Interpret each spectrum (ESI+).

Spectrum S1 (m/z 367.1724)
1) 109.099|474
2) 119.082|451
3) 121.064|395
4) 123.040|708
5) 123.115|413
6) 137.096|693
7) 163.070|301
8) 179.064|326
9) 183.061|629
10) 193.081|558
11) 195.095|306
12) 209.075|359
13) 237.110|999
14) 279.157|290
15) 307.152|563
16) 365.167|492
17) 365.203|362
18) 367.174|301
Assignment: Best ion formula, uncertain: C17H28NaO7+. This scan alone may not settle the call. Retention time: 6.1 min.
Peaks:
  121.064 = C8H9O+
  137.096 = C9H13O+
  183.061 = C7H12NaO4+
  237.110 = C13H17O4+
  279.157 = C16H23O4+ loss of CH5NaO3
  307.152 = C17H23O5+ loss of H5NaO2
  367.174 = C17H28NaO7+ (precursor)

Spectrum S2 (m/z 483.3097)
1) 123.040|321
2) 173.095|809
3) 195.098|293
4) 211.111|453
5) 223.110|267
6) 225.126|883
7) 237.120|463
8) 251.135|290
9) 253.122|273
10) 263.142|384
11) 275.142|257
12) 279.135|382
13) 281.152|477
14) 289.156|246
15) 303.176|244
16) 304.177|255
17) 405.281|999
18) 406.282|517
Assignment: No confident match or formula. Retention time: 6.2 min.

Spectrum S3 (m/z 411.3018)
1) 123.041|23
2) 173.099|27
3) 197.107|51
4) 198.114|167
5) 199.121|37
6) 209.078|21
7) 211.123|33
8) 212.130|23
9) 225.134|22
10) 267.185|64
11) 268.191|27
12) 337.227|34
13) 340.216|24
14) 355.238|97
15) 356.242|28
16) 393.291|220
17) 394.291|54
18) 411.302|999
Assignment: Losses from the precursor: H2O to 393.291, C4H8 to 355.238. Retention time: 6.2 min.

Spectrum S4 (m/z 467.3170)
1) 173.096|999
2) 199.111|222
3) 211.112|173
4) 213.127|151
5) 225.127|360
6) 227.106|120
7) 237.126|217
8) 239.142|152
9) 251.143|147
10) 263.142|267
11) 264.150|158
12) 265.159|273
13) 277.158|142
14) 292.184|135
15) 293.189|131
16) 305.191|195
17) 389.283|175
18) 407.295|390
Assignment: Losses from the precursor: C2H4O2 to 407.295. Retention time: 6.2 min.

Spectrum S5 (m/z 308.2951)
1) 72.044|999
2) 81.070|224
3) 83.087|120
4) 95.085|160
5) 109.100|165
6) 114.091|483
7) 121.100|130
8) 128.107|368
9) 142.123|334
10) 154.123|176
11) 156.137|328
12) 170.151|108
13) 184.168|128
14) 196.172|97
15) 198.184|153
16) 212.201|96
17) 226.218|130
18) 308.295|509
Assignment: Tentatively the lipid FA 18:2 amide of dimethylamine (C20H37NO, [M+H]+). Retention time: 6.2 min.
Peaks:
  72.044 = C3H6NO+
  81.070 = C6H9+
  95.085 = C7H11+
  114.091 = C6H12NO+
  128.107 = C7H14NO+
  142.123 = C8H16NO+
  154.123 = C9H16NO+
  156.137 = C9H18NO+
  184.168 = C11H22NO+
  198.184 = C12H24NO+
  212.201 = C13H26NO+ loss of C7H12
  308.295 = C20H38NO+ (precursor)

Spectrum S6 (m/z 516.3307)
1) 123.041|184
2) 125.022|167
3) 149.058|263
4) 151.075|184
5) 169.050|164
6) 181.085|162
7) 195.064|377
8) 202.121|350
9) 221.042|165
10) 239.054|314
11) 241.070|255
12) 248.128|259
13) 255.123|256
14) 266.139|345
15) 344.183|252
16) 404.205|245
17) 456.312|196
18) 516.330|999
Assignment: Likely formula C28H47NO6 ([M+Na]+, ion C28H47NNaO6+). This scan alone may not settle the call. Retention time: 6.3 min.
Peaks:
  149.058 = C9H9O2+
  151.075 = C9H11O2+
  169.050 = C8H9O4+
  181.085 = C10H13O3+
  195.064 = C10H11O4+
  202.121 = C13H16NO+
  221.042 = C9H10NaO5+
  239.054 = C11H11O6+
  241.070 = C11H13O6+
  248.128 = C14H18NO3+
  255.123 = C14H18NNaO2+•
  266.139 = C14H20NO4+
  344.183 = C18H27NNaO4+
  516.330 = C28H47NNaO6+ (precursor)

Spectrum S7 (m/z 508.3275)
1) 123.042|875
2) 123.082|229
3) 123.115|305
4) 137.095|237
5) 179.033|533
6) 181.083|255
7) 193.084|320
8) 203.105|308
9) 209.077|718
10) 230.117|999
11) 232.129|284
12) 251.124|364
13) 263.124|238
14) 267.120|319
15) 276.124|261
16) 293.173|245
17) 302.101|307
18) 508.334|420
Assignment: Best ion formula, uncertain: C28H46NO7+. This scan alone may not settle the call. Retention time: 6.3 min.

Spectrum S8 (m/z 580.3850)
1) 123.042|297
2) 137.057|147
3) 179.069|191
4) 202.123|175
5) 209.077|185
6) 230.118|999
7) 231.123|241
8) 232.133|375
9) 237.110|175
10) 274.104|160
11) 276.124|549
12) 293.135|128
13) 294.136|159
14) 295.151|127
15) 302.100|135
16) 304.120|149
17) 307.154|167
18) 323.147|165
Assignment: Not annotated. Retention time: 6.3 min.

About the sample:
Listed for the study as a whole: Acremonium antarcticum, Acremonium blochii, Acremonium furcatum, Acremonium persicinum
MS platform: impact HD
Preparation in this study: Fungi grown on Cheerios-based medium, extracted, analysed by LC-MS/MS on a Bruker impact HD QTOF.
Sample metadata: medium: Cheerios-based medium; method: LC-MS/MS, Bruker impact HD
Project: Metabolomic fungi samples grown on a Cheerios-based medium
